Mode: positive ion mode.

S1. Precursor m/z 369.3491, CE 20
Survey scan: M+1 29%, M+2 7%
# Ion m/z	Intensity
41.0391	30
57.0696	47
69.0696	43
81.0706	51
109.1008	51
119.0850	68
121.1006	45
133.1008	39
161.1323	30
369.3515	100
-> The ion is C27H45+. This scan alone may not settle the call. Estimated probability 0.97. RT 20.2 min.
Peaks: m/z 369.3515 C27H45+ precursor | m/z 161.1323 C12H17+ | m/z 133.1008 C10H13+ | m/z 121.1006 C9H13+ | m/z 119.0850 C9H11+ | m/z 109.1008 C8H13+ | m/z 69.0696 C5H9+ | m/z 57.0696 C4H9+ | m/z 41.0391 C3H5+
Structure candidates, most likely first: Cholesterol, CC(C)CCCC(C)C1CCC2C3CC=C4CC(O)CCC4(C)C3CCC12C as [M+H-H2O]+, p=0.10 | 5beta-Cholestane-3alpha,12alpha-diol, CC(C)CCCC(C)C1CCC2C3CCC4CC(O)CCC4(C)C3CC(O)C12C as [M+H-2H2O]+, p=0.03 | 9,10-seco-5,7,10(19)-cholestatriene, C=C1CCCCC1=CC=C1CCCC2(C)C1CCC2C(C)CCCC(C)C as [M+H]+, p=0.03 | other, p=0.84

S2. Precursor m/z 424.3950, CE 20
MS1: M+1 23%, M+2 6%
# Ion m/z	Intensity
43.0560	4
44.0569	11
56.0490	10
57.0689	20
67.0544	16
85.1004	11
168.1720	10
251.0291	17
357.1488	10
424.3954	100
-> Fragments with one fitting formula: 85.1004 C6H13+, 67.0544 C5H7+, 56.0490 C3H6N+. RT 20.2 min.

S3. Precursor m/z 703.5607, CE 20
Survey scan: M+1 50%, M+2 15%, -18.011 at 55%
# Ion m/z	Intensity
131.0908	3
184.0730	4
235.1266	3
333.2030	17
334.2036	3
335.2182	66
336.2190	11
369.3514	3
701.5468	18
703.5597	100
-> Ion C45H76NaO4+, likely [M+Na]+ of C45H76O4; structure open. This scan alone may not settle the call. Estimated probability 0.70. RT 20.3 min.
Peaks: m/z 703.5597 C45H76NaO4+ precursor | m/z 369.3514 C27H45+ | m/z 335.2182 C18H32NaO4+ | m/z 333.2030 C18H30NaO4+

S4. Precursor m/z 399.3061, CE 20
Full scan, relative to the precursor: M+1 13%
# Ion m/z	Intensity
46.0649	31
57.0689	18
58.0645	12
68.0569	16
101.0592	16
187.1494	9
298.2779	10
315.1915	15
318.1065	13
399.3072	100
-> Fragments with one fitting formula: 101.0592 C5H9O2+, 58.0645 C3H8N+, 46.0649 C2H8N+. RT 20.3 min.

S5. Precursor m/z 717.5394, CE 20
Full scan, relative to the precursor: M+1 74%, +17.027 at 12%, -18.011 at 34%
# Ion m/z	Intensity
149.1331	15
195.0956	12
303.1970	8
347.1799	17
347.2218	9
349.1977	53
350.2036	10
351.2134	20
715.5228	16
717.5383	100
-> No annotation. RT 20.2 min.

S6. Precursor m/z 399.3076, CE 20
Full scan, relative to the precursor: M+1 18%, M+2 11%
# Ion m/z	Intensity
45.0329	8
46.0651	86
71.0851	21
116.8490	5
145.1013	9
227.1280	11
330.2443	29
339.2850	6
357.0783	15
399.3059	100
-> Fragments with one fitting formula: 71.0851 C5H11+, 46.0651 C2H8N+, 45.0329 C2H5O+. RT 20.3 min.

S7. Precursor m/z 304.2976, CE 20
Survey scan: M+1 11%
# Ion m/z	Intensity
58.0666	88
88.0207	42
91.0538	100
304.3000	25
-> The ion is C21H38N+. This scan alone may not settle the call. RT 20.2 min.

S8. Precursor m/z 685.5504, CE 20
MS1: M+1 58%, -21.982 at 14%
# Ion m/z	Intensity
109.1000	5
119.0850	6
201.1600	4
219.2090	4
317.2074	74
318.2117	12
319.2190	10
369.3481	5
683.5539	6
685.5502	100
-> Ion C45H74NaO3+, likely [M+Na]+ of C45H74O3; structure open. Estimated probability 0.76. RT 20.3 min.
Peaks: m/z 685.5502 C45H74NaO3+ precursor | m/z 317.2074 C18H30NaO3+ | m/z 219.2090 C16H27+ | m/z 119.0850 C9H11+ | m/z 109.1000 C8H13+

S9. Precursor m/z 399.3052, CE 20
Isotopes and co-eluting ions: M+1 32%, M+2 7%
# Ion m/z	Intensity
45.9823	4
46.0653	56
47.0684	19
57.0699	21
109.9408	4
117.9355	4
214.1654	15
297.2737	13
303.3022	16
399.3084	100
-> Fragments with one fitting formula: 57.0699 C4H9+, 46.0653 C2H8N+. RT 20.3 min.

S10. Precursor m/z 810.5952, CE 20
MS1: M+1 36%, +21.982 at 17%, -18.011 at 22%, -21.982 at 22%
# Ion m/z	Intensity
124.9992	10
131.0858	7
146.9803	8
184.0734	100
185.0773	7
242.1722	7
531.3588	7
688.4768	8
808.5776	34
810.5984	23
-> Probably PC 38:4, C46H84NO8P, as [M+H]+. Estimated probability 0.78. RT 20.3 min.
Peaks: m/z 810.5984 C46H85NO8P+ precursor | m/z 184.0734 C5H15NO4P+ | m/z 131.0858 C10H11+ | m/z 124.9992 C2H6O4P+

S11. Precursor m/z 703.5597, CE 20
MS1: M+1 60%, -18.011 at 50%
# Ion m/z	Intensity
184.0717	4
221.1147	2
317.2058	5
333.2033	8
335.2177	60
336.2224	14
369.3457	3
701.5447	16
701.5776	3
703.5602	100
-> A weak lead: CE 18:2;O2, C45H76O4, [M+Na]+. Estimated probability 0.50. RT 20.3 min.
Peaks: m/z 703.5602 C45H76NaO4+ precursor | m/z 335.2177 C18H32NaO4+ | m/z 333.2033 C18H30NaO4+

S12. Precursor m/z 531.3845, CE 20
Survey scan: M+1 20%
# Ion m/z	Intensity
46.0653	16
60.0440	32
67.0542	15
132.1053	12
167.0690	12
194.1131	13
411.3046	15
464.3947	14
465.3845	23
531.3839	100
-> Fragments with one fitting formula: 67.0542 C5H7+, 60.0440 C2H6NO+, 46.0653 C2H8N+. RT 20.3 min.

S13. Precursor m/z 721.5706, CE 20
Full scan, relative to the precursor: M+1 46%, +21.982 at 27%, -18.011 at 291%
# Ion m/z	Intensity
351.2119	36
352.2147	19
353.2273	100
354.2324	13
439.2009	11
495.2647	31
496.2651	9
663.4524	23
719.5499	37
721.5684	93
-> Best ion formula, uncertain: C45H78NaO5+. Another ion of the same compound would help confirm this. Estimated probability 0.65. RT 20.3 min.
Peaks: m/z 721.5684 C45H78NaO5+ precursor | m/z 353.2273 C18H34NaO5+ | m/z 351.2119 C18H32NaO5+

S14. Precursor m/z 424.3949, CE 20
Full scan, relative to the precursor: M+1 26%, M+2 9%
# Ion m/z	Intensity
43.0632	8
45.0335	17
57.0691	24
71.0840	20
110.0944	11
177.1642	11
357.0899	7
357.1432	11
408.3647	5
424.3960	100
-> Fragments with one fitting formula: 57.0691 C4H9+, 45.0335 C2H5O+. RT 20.2 min.

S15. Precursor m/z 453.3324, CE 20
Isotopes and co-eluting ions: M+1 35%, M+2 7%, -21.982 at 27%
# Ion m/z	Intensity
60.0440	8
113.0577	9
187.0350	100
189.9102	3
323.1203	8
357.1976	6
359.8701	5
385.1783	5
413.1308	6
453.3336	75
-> Fragments with one fitting formula: 60.0440 C2H6NO+. RT 20.3 min.

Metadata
Source: Homo sapiens
MS platform: Bruker TIMS tof MS
Study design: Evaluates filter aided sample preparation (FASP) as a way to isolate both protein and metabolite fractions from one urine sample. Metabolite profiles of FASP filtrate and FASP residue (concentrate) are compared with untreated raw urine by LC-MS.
Sample metadata: material: urine; extract: FASP residue (concentrate); chromatography: Reversed phase; Bruker Intensity Solo 1.8 C18-2 (2.1 × 100 mm 1.8 μm 90 Å)
Project: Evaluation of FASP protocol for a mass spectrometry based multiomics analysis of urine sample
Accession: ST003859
